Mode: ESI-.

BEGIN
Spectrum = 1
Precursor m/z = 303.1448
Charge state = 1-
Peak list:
	51.0165	0.15
	59.0138	1.00 C2H3O2-
	113.0614	0.18 C6H9O2-
	151.9680	0.15
	168.1963	0.15
	185.0816	0.19 C9H13O4-
END
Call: Best ion formula, uncertain: C14H23O7-. The spectrum may be mixed. RT 5.7 min. Collision energy 30.

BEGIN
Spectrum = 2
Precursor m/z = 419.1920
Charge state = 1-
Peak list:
	59.0139	1.00 C2H3O2-
	97.0659	0.44 C6H9O-
	120.9732	0.36
	408.2142	0.33
END
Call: Ion formula C19H31O10-; adduct and structure open. This scan alone may not settle the call. The spectrum may be mixed. RT 5.7 min. Collision energy 30.

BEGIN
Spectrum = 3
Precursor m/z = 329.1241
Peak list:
	59.0138	1.00 C2H3O2-
	87.0089	0.31 C3H3O3-
	92.0749	0.17
	143.0722	0.34 C7H11O3-
END
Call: Best ion formula, uncertain: C15H21O8-. This scan alone may not settle the call. The spectrum may be mixed. RT 5.7 min. Collision energy 30.

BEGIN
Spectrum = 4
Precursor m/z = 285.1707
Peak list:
	59.0139	1.00 C2H3O2-
	59.0816	0.40
	75.9807	0.44
	87.0088	0.64 C3H3O3-
	267.1937	0.46
END
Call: Best ion formula, uncertain: C15H25O5-. The spectrum may be mixed. RT 5.7 min. Collision energy 30.

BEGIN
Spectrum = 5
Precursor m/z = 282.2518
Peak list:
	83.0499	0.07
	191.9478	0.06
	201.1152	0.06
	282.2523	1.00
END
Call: Best ion formula, uncertain: C18H33O2-. What was isolated is the M+1 isotope of that ion. RT 5.8 min. Collision energy 30.

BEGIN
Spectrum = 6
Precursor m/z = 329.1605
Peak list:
	52.9868	0.25
	59.0139	1.00 C2H3O2-
	67.9690	0.24
	87.0090	0.44 C3H3O3-
	139.0130	0.23
	143.0708	0.48 C7H11O3-
	192.1263	0.27
	282.0455	0.26
	311.2184	0.30
	329.1612	0.93 C16H25O7- (precursor)
END
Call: Best ion formula, uncertain: C16H25O7-. This scan alone may not settle the call. RT 5.8 min. Collision energy 30.

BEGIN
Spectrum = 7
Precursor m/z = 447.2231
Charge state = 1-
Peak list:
	57.0347	0.50 C3H5O-
	59.0139	0.76 C2H3O2-
	149.1037	0.38
	163.0791	0.40
	202.2267	0.40
	283.2643	1.00
	365.2652	0.72
END
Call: Best ion formula, uncertain: C21H35O10-. This scan alone may not settle the call. The spectrum may be mixed. RT 5.8 min. Collision energy 30.

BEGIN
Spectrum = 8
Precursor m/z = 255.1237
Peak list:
	87.0087	0.72 C3H3O3-
	145.9430	0.54
	173.0455	0.60 C7H9O5- loss of C6H10
	183.1386	0.47 C11H19O2- loss of C2O3
	255.1228	1.00 C13H19O5- (precursor)
END
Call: Ion formula C13H19O5-; adduct and structure open. This scan alone may not settle the call. The spectrum may be mixed. RT 5.8 min. Collision energy 30.

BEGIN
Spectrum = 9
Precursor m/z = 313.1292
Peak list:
	59.0139	1.00 C2H3O2-
	87.0088	0.38 C3H3O3-
	91.0224	0.44
	134.9525	0.25
	230.1817	0.24
	313.1286	0.26 C15H21O7- (precursor)
END
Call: Best ion formula, uncertain: C15H21O7-. This scan alone may not settle the call. The spectrum may be mixed. RT 5.8 min. Collision energy 30.

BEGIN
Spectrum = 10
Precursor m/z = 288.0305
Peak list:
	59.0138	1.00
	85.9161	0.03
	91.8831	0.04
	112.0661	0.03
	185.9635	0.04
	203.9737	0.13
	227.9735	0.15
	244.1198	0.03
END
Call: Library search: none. Formula candidates: C11H12Cl2N3O2-, score 0.56. The first would be C11H13Cl2N3O2 as [M-H]-. Under C11H12Cl2N3O2-: peaks explained: 227.9735 C8H4Cl2N3O-, 203.9737 C6H4Cl2N3O-, 185.9635 C6H2Cl2N3-, 59.0138 C2H3O2-. The spectrum may be mixed. RT 5.8 min. Collision energy 30.

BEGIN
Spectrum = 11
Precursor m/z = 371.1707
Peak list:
	59.0139	1.00 C2H3O2-
	87.0087	0.57 C3H3O3-
	99.0445	0.40 C5H7O2-
END
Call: Best ion formula, uncertain: C18H27O8-. The spectrum may be mixed. RT 5.8 min. Collision energy 30.

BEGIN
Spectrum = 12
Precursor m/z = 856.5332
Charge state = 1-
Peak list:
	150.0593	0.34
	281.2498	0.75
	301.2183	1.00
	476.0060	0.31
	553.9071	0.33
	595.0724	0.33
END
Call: Best ion formula, uncertain: C45H79NO12P-. This scan alone may not settle the call. The spectrum may be mixed. RT 5.8 min. Collision energy 30.

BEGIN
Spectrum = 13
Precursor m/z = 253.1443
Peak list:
	171.1040	0.32
	198.8144	0.26
	209.1555	1.00 C13H21O2- loss of CO2
END
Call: Likely formula C14H22O4 ([M-H]-, ion C14H21O4-). The spectrum may be mixed. RT 5.8 min. Collision energy 30.
Ranked candidates for C14H22O4 [M-H]-: C=C1C(=O)OC(CCCCCCCC)C1C(=O)O, p=26%; 4-methyl-2-octyl-5-oxo-2H-furan-3-carboxylic acid, CCCCCCCCC1OC(=O)C(C)=C1C(=O)O, p=5%; other, p=69%

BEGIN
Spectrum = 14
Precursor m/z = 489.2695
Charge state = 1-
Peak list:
	59.0139	1.00 C2H3O2-
	63.8881	0.32
	87.0086	0.54 C3H3O3-
	139.8269	0.30
END
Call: Best ion formula, uncertain: C24H41O10-. Another ion of the same compound would help confirm this. The spectrum may be mixed. RT 5.8 min. Collision energy 30.

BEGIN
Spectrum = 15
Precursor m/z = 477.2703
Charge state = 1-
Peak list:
	57.0345	0.30 C3H5O-
	59.0139	1.00 C2H3O2-
	87.0089	0.22 C3H3O3-
	87.8912	0.22
	113.0610	0.37 C6H9O2-
	144.0144	0.26
	206.8658	0.21
	264.1528	0.22
	268.6987	0.21
END
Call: Best ion formula, uncertain: C23H41O10-. Another ion of the same compound would help confirm this. The spectrum may be mixed. RT 5.8 min. Collision energy 30.

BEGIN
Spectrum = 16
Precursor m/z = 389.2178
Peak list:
	59.0138	1.00 C2H3O2-
	87.0093	0.07 C3H3O3-
	196.0494	0.06
	244.8267	0.06
END
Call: Best ion formula, uncertain: C19H33O8-. The spectrum may be mixed. RT 5.8 min. Collision energy 30.

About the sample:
Sample origin: Caenorhabditis elegans
MS platform: Thermo Orbitrap ID-X Tribrid
Method: negative mode lipidomics, C18
Medium: NGM plates with OP50, 51 mM NaCl
Genotype: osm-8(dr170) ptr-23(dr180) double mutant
Time: day 1 adult
Material: whole worms (day 1 adults)
This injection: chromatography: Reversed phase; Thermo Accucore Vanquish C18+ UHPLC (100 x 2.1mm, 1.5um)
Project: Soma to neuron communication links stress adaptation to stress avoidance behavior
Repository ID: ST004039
